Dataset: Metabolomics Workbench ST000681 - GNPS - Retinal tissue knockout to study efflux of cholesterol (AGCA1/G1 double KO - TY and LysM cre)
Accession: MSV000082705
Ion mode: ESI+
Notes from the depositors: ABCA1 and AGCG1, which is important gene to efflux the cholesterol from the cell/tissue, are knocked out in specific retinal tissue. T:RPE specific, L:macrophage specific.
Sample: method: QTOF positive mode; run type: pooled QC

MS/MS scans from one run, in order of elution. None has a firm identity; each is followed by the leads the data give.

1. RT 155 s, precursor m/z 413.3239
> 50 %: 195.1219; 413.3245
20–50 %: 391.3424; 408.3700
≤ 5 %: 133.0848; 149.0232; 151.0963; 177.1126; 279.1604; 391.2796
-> Ion formula C22H46NaO5+; adduct and structure open. Another ion of the same compound would help confirm this.

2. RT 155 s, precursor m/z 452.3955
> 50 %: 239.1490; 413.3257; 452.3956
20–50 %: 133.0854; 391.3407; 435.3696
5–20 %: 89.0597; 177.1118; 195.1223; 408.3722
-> Likely formula C24H50O6 ([M+NH4]+, ion C24H54NO6+). Likely class: Organooxygen compounds. Estimated probability 0.94.
Chance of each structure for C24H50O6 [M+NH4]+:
CCCCCCCCCCCCCCOCCOCCOCCOCCOCCO (0.49)
not listed (0.51)
Fragment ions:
452.3956 precursor
435.3696 C24H51O6+
391.3407 C22H47O5+
239.1490 C10H23O6+
195.1223 C8H19O5+

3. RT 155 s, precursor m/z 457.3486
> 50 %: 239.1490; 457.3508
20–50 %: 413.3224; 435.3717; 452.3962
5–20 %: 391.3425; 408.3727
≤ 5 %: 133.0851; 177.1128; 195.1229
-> Likely formula C24H50O6 ([M+Na]+, ion C24H50NaO6+). Estimated probability 0.72.
Chance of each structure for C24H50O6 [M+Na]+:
CCCCCCCCCCCCCCOCCOCCOCCOCCOCCO (0.50)
not listed (0.50)
Fragment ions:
457.3508 precursor
413.3224 C22H46NaO5+
391.3425 C22H47O5+
239.1490 C10H23O6+
195.1229 C8H19O5+

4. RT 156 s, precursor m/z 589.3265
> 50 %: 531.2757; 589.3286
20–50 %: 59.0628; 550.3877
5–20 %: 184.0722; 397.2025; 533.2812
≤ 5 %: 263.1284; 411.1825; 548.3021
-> Best ion formula, uncertain: C35H45N2O6+. Another ion of the same compound would help confirm this.

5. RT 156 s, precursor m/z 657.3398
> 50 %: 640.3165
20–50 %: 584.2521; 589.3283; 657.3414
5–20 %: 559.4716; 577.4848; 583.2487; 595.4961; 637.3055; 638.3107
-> Tentative formulas, best first: C39H46N4NaO4+ (48% of fragment height); C32H53N2O10S+ (48% of fragment height). If right, neutral C39H46N4O4, [M+Na]+. Under C39H46N4NaO4+: assigned ions: 640.3165 C39H43N3NaO4+, 584.2521 C35H35N3NaO4+. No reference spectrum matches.

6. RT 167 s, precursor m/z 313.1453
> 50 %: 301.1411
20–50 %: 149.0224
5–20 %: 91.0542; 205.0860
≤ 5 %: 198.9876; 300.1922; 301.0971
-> Likely Benzyl butyl phthalate, CCCCOC(=O)c1ccccc1C(=O)OCc1ccccc1 or a close isomer (C19H20O4, [M+H]+). Estimated probability 0.84.
Chance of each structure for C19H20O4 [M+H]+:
Benzyl butyl phthalate, CCCCOC(=O)c1ccccc1C(=O)OCc1ccccc1 (0.22)
not listed (0.78)
Fragment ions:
205.0860 C12H13O3+
149.0224 C8H5O3+
91.0542 C7H7+

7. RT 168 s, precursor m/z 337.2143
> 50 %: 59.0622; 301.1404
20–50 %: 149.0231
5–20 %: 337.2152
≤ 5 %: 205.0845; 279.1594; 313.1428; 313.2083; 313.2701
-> Likely metal adduct ion. Estimated probability 0.54.

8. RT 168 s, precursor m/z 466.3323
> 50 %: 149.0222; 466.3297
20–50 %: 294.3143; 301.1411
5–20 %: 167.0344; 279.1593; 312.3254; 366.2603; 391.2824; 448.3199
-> Likely formula C23H48NO6P ([M+H]+, ion C23H49NO6P+). Estimated probability 0.86.
Fragment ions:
466.3297 precursor
448.3199 C23H47NO5P+
312.3254 C20H42NO+
294.3143 C20H40N+
149.0222 C8H5O3+

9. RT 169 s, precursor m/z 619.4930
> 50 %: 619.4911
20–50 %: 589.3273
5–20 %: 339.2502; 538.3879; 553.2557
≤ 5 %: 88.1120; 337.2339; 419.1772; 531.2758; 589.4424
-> Best ion formula, uncertain: C36H68NaO6+. Another ion of the same compound would help confirm this.

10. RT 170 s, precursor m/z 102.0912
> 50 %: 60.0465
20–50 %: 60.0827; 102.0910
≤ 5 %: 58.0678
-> Best ion formula, uncertain: C5H12NO+.

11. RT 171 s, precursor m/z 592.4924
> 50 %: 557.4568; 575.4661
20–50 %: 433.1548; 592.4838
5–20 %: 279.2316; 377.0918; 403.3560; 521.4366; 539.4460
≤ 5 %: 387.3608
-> Likely formula C36H62O5 ([M+NH4]+, ion C36H66NO5+). Estimated probability 0.84.
Fragment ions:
575.4661 C36H63O5+
557.4568 C36H61O4+
539.4460 C36H59O3+
521.4366 C36H57O2+
403.3560 C27H47O2+
387.3608 C27H47O+
279.2316 C18H31O2+

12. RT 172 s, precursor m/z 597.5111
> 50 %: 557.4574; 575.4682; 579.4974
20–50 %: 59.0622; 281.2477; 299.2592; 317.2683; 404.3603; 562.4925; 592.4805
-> Best ion formula, uncertain: C36H69O6+.

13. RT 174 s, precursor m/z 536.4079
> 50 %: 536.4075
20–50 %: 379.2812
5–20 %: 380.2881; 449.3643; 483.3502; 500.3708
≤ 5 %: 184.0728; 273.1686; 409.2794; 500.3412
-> Best ion formula, uncertain: C28H59NO6P+.

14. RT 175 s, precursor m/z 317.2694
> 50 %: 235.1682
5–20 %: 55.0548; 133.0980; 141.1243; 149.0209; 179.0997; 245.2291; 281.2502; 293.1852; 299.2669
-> Best ion formula, uncertain: C18H37O4+. This scan alone may not settle the call. Some main peaks are unassigned, so the spectrum may be mixed.

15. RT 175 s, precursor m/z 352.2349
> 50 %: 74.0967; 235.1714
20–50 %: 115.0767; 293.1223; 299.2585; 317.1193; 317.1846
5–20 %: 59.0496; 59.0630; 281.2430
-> Low-mass fragments fit 74.0967 C4H12N+, 59.0496 C3H7O+. No formula scored well. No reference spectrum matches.
